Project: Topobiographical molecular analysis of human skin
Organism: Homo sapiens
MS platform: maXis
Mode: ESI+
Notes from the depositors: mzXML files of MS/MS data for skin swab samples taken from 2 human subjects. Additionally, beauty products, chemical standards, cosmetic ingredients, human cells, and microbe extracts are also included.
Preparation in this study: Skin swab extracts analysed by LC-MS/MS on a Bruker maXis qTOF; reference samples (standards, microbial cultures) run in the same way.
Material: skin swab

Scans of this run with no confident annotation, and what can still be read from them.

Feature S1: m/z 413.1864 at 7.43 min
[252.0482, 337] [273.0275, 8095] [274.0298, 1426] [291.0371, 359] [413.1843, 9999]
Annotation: Tentatively Isodecyl diphenyl phosphate, CC(C)CCCCCCCOP(=O)(Oc1ccccc1)Oc1ccccc1 (C22H31O4P, [M+Na]+). Class: Organic phosphoric acids and derivatives.
Peaks: 273.0275 C12H11NaO4P+; 413.1843 C22H31NaO4P+ precursor
Structure candidates for C22H31O4P [M+Na]+, most likely first: Isodecyl diphenyl phosphate, CC(C)CCCCCCCOP(=O)(Oc1ccccc1)Oc1ccccc1 (0.57); decyl diphenyl phosphate, CCCCCCCCCCOP(=O)(Oc1ccccc1)Oc1ccccc1 (0.10); 3,7-dimethyloctyl diphenyl phosphate, CC(C)CCCC(C)CCOP(=O)(Oc1ccccc1)Oc1ccccc1 (0.03); not listed (0.30)

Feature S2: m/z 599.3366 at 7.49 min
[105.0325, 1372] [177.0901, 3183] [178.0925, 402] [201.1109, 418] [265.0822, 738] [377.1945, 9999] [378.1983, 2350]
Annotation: Best ion formula, uncertain: C26H56NaO11S+. This ion alone may not settle the call.
Peaks: 105.0325 C7H5O+; 177.0901 C11H13O2+; 377.1945 C16H34NaO6S+

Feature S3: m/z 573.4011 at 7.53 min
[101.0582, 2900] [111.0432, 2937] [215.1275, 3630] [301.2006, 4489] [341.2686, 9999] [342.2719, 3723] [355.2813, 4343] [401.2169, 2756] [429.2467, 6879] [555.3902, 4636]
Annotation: C31H57O9+; most likely C31H56O9 as [M+H]+. No structure assigned.
Peaks: 101.0582 C5H9O2+; 111.0432 C6H7O2+; 215.1275 C11H19O4+; 301.2006 C16H29O5+; 341.2686 C20H37O4+; 355.2813 C21H39O4+; 401.2169 C20H33O8+; 429.2467 C22H37O8+; 555.3902 C31H55O8+ (loss of H2O)

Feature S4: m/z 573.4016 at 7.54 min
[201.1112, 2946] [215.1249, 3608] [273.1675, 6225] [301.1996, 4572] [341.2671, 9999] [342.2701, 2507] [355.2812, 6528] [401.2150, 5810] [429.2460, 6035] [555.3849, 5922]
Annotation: C31H57O9+; most likely C31H56O9 as [M+H]+. No structure assigned.
Peaks: 201.1112 C10H17O4+; 215.1249 C11H19O4+; 273.1675 C14H25O5+; 301.1996 C16H29O5+; 341.2671 C20H37O4+; 355.2812 C21H39O4+; 401.2150 C20H33O8+; 429.2460 C22H37O8+; 555.3849 C31H55O8+ (loss of H2O)

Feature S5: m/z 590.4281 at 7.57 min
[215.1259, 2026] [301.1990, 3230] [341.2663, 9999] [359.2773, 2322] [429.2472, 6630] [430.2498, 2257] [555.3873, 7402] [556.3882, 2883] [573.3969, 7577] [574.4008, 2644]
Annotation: C31H60NO9+; most likely C31H56O9 as [M+NH4]+. No structure assigned.
Peaks: 215.1259 C11H19O4+; 301.1990 C16H29O5+; 341.2663 C20H37O4+; 359.2773 C20H39O5+; 555.3873 C31H55O8+ (loss of H2O + NH3); 573.3969 C31H57O9+ (loss of NH3)

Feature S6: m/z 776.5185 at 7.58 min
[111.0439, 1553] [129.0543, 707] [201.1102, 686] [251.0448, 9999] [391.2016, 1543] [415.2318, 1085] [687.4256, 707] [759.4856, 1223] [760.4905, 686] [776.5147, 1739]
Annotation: Best ion formula, uncertain: C40H74NO13+. A better scan would help confirm this.
Peaks: 111.0439 C6H7O2+; 129.0543 C6H9O3+; 201.1102 C10H17O4+; 391.2016 C29H27O+; 415.2318 C21H35O8+; 687.4256 C36H63O12+ (loss of C4H11NO); 759.4856 C40H71O13+ (loss of NH3); 776.5147 C40H74NO13+ precursor

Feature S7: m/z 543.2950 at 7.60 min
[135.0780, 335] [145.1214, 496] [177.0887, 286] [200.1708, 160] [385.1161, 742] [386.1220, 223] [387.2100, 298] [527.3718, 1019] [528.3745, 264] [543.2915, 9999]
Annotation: Best ion formula, uncertain: C29H44NaO8+. This ion alone may not settle the call.

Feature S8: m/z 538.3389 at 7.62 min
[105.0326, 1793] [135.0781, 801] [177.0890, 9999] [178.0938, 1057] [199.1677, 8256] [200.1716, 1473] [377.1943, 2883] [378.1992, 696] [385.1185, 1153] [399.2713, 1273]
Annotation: C29H48NO8+; most likely C29H44O8 as [M+NH4]+. No structure assigned.
Peaks: 105.0326 C7H5O+; 135.0781 C9H11O+; 177.0890 C11H13O2+; 199.1677 C12H23O2+; 377.1943 C21H29O6+; 399.2713 C22H39O6+

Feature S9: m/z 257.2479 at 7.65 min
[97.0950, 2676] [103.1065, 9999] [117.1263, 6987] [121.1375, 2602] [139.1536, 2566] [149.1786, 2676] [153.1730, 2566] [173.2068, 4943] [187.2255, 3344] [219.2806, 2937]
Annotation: Best ion formula, uncertain: C16H33O2+. Much of the strong signal is not assigned to this ion.

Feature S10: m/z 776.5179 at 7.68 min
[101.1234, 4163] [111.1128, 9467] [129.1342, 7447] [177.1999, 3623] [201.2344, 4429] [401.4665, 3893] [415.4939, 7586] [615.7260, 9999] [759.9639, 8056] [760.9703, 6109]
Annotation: Best ion formula, uncertain: C40H74NO13+. A better scan would help confirm this. Much of the strong signal is not assigned to this ion.

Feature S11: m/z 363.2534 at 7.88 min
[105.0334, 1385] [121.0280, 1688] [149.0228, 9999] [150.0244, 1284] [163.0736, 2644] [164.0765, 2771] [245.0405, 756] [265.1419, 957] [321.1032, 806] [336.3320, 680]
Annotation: Tentatively Diheptyl phthalate, CCCCCCCOC(=O)c1ccccc1C(=O)OCCCCCCC or a related isomer (C22H34O4, [M+H]+). Class: Benzene and substituted derivatives.
Peaks: 105.0334 C7H5O+; 121.0280 C7H5O2+; 149.0228 C8H5O3+; 163.0736 C10H11O2+; 265.1419 C15H21O4+ (loss of C7H14)
Structure candidates for C22H34O4 [M+H]+, most likely first: diheptyl benzene-1,4-dicarboxylate, CCCCCCCOC(=O)c1ccc(C(=O)OCCCCCCC)cc1 (0.09); bis(5-methylhexyl) benzene-1,4-dicarboxylate, CC(C)CCCCOC(=O)c1ccc(C(=O)OCCCCC(C)C)cc1 (0.05); Diheptyl phthalate, CCCCCCCOC(=O)c1ccccc1C(=O)OCCCCCCC (0.05); bis(2,4-dimethylpentan-3-yl) benzene-1,4-dicarboxylate, CC(C)C(OC(=O)c1ccc(C(=O)OC(C(C)C)C(C)C)cc1)C(C)C (0.05); bis(2-methylhexyl) benzene-1,4-dicarboxylate, CCCCC(C)COC(=O)c1ccc(C(=O)OCC(C)CCCC)cc1 (0.03); not listed (0.73)

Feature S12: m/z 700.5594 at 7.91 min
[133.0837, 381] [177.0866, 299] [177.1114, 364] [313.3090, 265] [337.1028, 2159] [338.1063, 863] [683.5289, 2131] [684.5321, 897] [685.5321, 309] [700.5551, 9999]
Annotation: C36H78NO11+; most likely C36H74O11 as [M+NH4]+. No structure assigned.

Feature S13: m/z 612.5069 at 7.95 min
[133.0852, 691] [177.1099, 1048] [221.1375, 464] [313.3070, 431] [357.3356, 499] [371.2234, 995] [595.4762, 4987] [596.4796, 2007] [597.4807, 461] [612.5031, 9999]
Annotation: Tentatively CCCCCCCCCCCCCCCCOCCOCCOCCOCCOCCOCCOCCOCCO or a related isomer (C32H66O9, [M+NH4]+). Class: Organooxygen compounds.
Peaks: 313.3070 C20H41O2+; 371.2234 C16H35O9+; 595.4762 C32H67O9+ (loss of NH3); 612.5031 C32H70NO9+ precursor
Structure candidates for C32H66O9 [M+NH4]+, most likely first: CCCCCCCCCCCCCCCCOCCOCCOCCOCCOCCOCCOCCOCCO (0.56); not listed (0.44)

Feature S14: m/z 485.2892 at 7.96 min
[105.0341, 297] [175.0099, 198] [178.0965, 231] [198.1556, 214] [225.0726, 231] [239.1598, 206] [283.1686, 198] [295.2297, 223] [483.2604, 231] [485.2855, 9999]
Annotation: Best ion formula, uncertain: C27H42NaO6+. This ion alone may not settle the call.

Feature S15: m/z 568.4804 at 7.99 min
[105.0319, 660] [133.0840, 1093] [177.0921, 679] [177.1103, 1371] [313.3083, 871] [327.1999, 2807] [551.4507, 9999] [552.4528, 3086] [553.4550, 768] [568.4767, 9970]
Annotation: Tentatively CCCCCCCCCCCCCCCCOCCOCCOCCOCCOCCOCCOCCO or a related isomer (C30H62O8, [M+NH4]+). Class: Organooxygen compounds.
Peaks: 105.0319 C7H5O+; 177.0921 C11H13O2+; 327.1999 C14H31O8+; 551.4507 C30H63O8+ (loss of NH3); 568.4767 C30H66NO8+ precursor
Structure candidates for C30H62O8 [M+NH4]+, most likely first: CCCCCCCCCCCCCCCCOCCOCCOCCOCCOCCOCCOCCO (0.50); CCCCCCCCC(CCCCCC)COCCOCCOCCOCCOCCOCCOCCO (0.04); not listed (0.46)

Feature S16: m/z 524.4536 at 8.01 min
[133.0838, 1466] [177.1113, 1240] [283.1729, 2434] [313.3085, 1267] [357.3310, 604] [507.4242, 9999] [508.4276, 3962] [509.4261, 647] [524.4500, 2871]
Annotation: Tentatively CCCCCCCCCCCCCCCCOCCOCCOCCOCCOCCOCCO or a related isomer (C28H58O7, [M+NH4]+). Class: Organooxygen compounds.
Peaks: 283.1729 C12H27O7+; 507.4242 C28H59O7+ (loss of NH3); 524.4500 C28H62NO7+ precursor
Structure candidates for C28H58O7 [M+NH4]+, most likely first: CCCCCCCCCCCCCCCCOCCOCCOCCOCCOCCOCCO (0.52); not listed (0.48)

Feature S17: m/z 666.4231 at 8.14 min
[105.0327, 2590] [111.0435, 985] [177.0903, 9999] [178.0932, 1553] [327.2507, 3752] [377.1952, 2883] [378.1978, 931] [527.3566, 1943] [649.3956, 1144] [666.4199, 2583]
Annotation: C36H60NO10+; most likely C36H56O10 as [M+NH4]+. No structure assigned.
Peaks: 105.0327 C7H5O+; 111.0435 C6H7O2+; 177.0903 C11H13O2+; 327.2507 C19H35O4+; 377.1952 C21H29O6+; 527.3566 C29H51O8+; 649.3956 C36H57O10+ (loss of NH3); 666.4199 C36H60NO10+ precursor

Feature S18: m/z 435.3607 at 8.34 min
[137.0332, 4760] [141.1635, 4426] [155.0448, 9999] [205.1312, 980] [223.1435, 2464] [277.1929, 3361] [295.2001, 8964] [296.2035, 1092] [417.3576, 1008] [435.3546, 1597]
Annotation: Best ion formula, uncertain: C24H52O4P+.
Peaks: 141.1635 C10H21+; 155.0448 C4H12O4P+; 223.1435 C10H24O3P+; 277.1929 C14H30O3P+; 295.2001 C14H32O4P+

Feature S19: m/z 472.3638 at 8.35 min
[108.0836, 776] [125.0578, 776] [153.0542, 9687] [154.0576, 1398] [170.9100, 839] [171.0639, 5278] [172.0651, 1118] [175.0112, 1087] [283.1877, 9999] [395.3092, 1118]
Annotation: C26H50NO6+; most likely C26H46O6 as [M+NH4]+. No structure assigned. A better scan would help confirm this.
Peaks: 125.0578 C7H9O2+; 153.0542 C8H9O3+; 171.0639 C8H11O4+; 283.1877 C16H27O4+; 395.3092 C24H43O4+ (loss of C2H7NO2)

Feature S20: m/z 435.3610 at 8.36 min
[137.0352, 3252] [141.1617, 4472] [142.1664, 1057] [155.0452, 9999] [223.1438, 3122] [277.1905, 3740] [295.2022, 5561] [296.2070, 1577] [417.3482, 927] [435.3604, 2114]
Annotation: C24H52O4P+; most likely C24H51O4P as [M+H]+. No structure assigned.
Peaks: 137.0352 C4H10O3P+; 141.1617 C10H21+; 155.0452 C4H12O4P+; 223.1438 C10H24O3P+; 277.1905 C14H30O3P+; 295.2022 C14H32O4P+; 417.3482 C24H50O3P+ (loss of H2O); 435.3604 C24H52O4P+ precursor

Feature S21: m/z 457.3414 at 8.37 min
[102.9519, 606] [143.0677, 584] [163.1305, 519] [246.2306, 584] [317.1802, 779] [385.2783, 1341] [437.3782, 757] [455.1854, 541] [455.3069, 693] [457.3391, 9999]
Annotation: Best ion formula, uncertain: C24H51NaO4P+. This ion alone may not settle the call.

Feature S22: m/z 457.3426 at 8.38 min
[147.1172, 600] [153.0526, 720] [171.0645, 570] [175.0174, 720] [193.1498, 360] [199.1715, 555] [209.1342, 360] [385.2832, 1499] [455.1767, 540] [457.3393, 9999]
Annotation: Best ion formula, uncertain: C24H51NaO4P+. This ion alone may not settle the call.

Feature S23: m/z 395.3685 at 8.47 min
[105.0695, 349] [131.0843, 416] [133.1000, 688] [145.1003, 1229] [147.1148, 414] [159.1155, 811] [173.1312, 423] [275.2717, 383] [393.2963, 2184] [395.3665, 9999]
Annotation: Best ion formula, uncertain: C29H47+.
Peaks: 105.0695 C8H9+; 131.0843 C10H11+; 133.1000 C10H13+; 145.1003 C11H13+; 147.1148 C11H15+; 159.1155 C12H15+; 173.1312 C13H17+; 275.2717 C20H35+; 395.3665 C29H47+ precursor

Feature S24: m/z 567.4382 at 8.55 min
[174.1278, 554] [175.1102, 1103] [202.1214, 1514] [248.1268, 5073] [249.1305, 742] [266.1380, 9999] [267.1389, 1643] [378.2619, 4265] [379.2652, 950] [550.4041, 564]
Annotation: Best ion formula, uncertain: C32H59N2O6+. A better scan would help confirm this.
Peaks: 174.1278 C12H16N+; 175.1102 C12H15O+; 202.1214 C13H16NO+; 248.1268 C14H18NO3+; 266.1380 C14H20NO4+; 378.2619 C22H36NO4+; 550.4041 C32H56NO6+ (loss of NH3)

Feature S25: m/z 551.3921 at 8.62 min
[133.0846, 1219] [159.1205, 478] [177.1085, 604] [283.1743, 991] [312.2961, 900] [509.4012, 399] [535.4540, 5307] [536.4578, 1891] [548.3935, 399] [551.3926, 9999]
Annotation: Composition C30H56NaO7+; not identified further. This ion alone may not settle the call.

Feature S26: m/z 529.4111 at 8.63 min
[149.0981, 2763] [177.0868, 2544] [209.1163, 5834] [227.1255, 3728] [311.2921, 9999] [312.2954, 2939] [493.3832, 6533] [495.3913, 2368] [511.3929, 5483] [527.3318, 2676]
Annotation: C30H57O7+; most likely C30H56O7 as [M+H]+. No structure assigned. A better scan would help confirm this.
Peaks: 209.1163 C12H17O3+; 227.1255 C12H19O4+; 311.2921 C20H39O2+; 493.3832 C30H53O5+ (loss of 2 H2O); 511.3929 C30H55O6+ (loss of H2O)

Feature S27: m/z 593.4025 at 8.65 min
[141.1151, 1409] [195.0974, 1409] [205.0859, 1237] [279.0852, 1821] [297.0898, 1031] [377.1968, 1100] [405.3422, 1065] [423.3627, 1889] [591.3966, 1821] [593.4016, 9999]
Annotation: Best ion formula, uncertain: C32H58NaO8+. This ion alone may not settle the call.

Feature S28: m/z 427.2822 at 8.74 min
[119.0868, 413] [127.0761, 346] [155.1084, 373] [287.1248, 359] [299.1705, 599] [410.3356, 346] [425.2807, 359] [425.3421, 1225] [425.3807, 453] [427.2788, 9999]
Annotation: Composition C25H40NaO4+; not identified further. This ion alone may not settle the call.

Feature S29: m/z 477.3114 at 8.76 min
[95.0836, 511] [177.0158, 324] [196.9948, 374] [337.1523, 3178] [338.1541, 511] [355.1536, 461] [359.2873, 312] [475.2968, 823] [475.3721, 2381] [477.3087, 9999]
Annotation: Composition C26H47NaO4P+; not identified further. A better scan would help confirm this.

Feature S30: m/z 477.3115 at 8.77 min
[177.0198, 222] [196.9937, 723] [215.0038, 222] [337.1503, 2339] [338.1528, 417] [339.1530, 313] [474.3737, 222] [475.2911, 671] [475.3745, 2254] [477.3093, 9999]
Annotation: Composition C26H47NaO4P+; not identified further. A better scan would help confirm this.
